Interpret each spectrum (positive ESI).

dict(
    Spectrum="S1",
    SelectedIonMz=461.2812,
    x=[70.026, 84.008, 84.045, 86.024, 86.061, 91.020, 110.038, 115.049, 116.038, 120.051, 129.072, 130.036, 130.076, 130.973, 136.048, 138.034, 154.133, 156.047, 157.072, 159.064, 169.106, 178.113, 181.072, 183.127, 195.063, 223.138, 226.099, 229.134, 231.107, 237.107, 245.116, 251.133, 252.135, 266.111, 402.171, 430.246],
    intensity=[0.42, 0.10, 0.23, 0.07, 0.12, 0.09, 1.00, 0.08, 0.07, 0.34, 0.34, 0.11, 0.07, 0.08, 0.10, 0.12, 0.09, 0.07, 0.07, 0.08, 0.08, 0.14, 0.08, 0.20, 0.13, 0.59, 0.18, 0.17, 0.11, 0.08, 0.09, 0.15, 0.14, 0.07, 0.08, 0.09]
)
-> By mass alone: 86.024 C3H4NO2+, 84.045 C4H6NO+, 84.008 C3H2NO2+. Eluted at 281 s.

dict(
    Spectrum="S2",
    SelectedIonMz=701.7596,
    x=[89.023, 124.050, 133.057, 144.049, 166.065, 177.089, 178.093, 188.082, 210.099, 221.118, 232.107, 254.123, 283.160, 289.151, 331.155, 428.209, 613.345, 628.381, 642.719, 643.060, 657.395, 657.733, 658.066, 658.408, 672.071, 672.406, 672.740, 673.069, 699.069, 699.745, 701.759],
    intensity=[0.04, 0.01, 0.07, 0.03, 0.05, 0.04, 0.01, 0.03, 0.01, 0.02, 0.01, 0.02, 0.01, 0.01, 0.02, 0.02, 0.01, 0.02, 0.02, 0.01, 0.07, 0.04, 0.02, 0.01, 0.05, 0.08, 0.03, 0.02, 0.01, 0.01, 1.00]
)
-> By mass alone: 124.050 C5H6N3O+, 89.023 C3H5O3+. Eluted at 313 s.

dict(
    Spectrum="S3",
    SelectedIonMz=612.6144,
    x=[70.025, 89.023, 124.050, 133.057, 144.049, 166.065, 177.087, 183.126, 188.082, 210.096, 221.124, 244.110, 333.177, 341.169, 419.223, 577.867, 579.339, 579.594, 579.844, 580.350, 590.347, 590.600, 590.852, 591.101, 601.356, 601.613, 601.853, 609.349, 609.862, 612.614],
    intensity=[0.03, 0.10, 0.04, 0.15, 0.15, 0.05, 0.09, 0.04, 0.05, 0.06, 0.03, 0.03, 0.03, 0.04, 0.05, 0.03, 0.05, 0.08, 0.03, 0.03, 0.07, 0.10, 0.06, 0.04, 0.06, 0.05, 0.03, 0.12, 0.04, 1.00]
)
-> By mass alone: 124.050 C5H6N3O+, 89.023 C3H5O3+. Eluted at 319 s.

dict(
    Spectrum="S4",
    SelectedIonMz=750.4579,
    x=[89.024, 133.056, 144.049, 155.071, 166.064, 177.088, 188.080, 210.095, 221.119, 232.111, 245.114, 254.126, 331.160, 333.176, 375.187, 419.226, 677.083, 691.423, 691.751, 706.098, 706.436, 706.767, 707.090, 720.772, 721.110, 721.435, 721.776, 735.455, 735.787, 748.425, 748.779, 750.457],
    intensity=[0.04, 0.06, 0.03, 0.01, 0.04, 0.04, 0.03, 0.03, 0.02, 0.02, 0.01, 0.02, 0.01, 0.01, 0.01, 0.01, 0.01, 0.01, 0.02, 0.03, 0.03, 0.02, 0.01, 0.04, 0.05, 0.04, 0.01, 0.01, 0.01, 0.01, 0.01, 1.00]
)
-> By mass alone: 155.071 C8H11O3+, 89.024 C3H5O3+. Eluted at 321 s.

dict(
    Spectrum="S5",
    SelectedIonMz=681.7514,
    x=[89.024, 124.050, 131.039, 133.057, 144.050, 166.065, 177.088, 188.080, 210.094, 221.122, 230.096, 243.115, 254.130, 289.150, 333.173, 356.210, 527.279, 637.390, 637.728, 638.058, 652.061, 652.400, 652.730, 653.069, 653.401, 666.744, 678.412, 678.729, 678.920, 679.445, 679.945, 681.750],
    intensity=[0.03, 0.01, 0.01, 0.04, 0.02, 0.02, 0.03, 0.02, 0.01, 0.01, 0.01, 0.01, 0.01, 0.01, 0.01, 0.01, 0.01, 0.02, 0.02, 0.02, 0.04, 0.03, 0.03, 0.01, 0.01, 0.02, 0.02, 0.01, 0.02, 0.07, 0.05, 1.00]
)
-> By mass alone: 124.050 C5H6N3O+, 89.024 C3H5O3+. Eluted at 334 s.

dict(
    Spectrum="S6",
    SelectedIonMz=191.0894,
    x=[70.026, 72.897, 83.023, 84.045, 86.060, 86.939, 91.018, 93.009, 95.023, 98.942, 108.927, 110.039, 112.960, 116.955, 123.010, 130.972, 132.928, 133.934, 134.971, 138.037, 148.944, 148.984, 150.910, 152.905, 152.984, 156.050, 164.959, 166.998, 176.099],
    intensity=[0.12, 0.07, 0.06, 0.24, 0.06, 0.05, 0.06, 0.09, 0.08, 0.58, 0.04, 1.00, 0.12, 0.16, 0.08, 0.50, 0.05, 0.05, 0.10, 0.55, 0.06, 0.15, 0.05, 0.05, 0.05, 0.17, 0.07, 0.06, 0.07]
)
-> By mass alone: 95.023 C4H3N2O+, 86.060 C4H8NO+, 84.045 C4H6NO+, 83.023 C3H3N2O+. Eluted at 590 s.

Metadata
Source: Paenibacillus
Instrument: impact HD
Medium: BHI
Time: 48 h
Material: bacterial culture extract
Dataset: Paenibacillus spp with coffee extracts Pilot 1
